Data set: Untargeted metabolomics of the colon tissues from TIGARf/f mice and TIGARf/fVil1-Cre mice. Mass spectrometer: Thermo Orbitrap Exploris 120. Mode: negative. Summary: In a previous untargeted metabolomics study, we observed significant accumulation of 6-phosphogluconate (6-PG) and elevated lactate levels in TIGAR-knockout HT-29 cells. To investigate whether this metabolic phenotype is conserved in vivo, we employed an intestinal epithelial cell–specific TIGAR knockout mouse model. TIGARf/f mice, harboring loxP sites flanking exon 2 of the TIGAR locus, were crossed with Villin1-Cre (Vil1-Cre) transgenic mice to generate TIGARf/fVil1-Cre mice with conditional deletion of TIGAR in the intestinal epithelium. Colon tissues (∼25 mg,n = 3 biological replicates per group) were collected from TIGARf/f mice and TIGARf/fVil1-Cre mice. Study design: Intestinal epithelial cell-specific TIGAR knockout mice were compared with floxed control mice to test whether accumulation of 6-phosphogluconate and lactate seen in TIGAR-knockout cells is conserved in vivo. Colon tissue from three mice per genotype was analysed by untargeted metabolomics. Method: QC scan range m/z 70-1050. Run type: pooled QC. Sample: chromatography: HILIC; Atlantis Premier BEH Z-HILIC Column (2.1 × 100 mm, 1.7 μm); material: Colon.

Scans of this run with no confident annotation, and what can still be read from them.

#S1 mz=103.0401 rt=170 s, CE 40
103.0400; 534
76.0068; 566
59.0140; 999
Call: The ion is C4H7O3-. This scan alone may not settle the call.
Fragment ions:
- 103.0400 C4H7O3- precursor
- 59.0140 C2H3O2- (loss of C2H4O)

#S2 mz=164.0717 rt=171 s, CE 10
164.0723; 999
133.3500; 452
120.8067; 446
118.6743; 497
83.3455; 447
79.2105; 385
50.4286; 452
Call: Tentative composition C9H10NO2-. This scan alone may not settle the call. Some main peaks are unassigned, so the spectrum may be mixed.

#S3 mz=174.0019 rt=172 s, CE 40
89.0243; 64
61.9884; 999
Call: Likely inorganic or metal-containing ion.

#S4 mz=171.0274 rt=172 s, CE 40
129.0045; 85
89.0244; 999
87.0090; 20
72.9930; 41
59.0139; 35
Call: Tentatively 3-Hydroxyisobutyric acid, CC(CO)C(=O)O (C4H8O3, [M-H+HCOONa]-). This ion alone may not settle the call.
Fragment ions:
- 89.0244 C3H5O3- (loss of C2H3NaO2)
- 72.9930 C2HO3- (loss of C3H7NaO2)

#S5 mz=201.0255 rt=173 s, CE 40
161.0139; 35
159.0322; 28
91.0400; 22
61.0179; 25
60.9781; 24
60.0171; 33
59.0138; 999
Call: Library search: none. Candidate ion formulas, none certain: C5H13O4S2- (score 0.14, explains 57%).

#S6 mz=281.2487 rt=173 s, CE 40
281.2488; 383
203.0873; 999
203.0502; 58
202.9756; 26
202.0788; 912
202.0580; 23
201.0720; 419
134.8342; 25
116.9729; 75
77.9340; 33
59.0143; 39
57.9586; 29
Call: The ion is C18H33O2-. Some main peaks are unassigned, so the spectrum may be mixed.

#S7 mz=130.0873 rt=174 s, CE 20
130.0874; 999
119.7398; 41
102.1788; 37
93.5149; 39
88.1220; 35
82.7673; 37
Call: The ion is C6H12NO2-. This scan alone may not settle the call.

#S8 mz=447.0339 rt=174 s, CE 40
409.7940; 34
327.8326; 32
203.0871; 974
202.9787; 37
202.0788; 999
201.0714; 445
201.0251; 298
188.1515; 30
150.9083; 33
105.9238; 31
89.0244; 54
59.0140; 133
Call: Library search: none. Candidate ion formulas, none certain: C16H16O13P- (score 0.44, explains 78%). Small ions: 89.0244 C3H5O3-, 59.0140 C2H3O2-.

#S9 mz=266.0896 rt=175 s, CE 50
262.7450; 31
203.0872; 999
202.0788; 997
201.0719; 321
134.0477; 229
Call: Tentative composition C10H12N5O4-. Some main peaks are unassigned, so the spectrum may be mixed.

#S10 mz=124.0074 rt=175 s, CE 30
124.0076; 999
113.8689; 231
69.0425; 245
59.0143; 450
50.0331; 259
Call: Ion C2H6NO3S-, likely [M-H]- of C2H7NO3S; structure open.

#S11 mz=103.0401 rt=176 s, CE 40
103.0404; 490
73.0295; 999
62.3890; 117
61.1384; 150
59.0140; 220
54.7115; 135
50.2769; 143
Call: The ion is C4H7O3-.
Fragment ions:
- 103.0404 C4H7O3- precursor
- 73.0295 C3H5O2- (loss of CH2O)
- 59.0140 C2H3O2- (loss of C2H4O)

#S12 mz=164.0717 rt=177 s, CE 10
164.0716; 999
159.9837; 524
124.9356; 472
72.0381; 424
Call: Tentative composition C9H10NO2-.

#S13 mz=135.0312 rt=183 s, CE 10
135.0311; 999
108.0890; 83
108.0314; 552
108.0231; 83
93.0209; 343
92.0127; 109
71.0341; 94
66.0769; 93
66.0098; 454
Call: The ion is C5H3N4O-. The spectrum may be mixed.

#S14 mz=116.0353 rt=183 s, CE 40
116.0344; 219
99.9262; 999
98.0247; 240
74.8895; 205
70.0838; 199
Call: Tentative composition C4H6NO3-. The spectrum may be mixed.

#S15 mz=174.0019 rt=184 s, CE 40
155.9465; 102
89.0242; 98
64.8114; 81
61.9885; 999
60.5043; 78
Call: Likely inorganic or metal-containing ion.

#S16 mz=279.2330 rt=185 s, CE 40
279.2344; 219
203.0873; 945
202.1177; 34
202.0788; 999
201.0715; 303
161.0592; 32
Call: Tentative composition C18H31O2-. Some main peaks are unassigned, so the spectrum may be mixed.

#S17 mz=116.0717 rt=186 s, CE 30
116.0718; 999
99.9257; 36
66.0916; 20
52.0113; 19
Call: The ion is C5H10NO2-.

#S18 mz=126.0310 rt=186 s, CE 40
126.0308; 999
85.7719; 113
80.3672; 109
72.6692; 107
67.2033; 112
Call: Tentative composition C4H4N3O2-. This scan alone may not settle the call.

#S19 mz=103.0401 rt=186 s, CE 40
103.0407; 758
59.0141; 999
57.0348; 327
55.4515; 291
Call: The ion is C4H7O3-.
Fragment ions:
- 103.0407 C4H7O3- precursor
- 59.0141 C2H3O2- (loss of C2H4O)
- 57.0348 C3H5O- (loss of CH2O2)
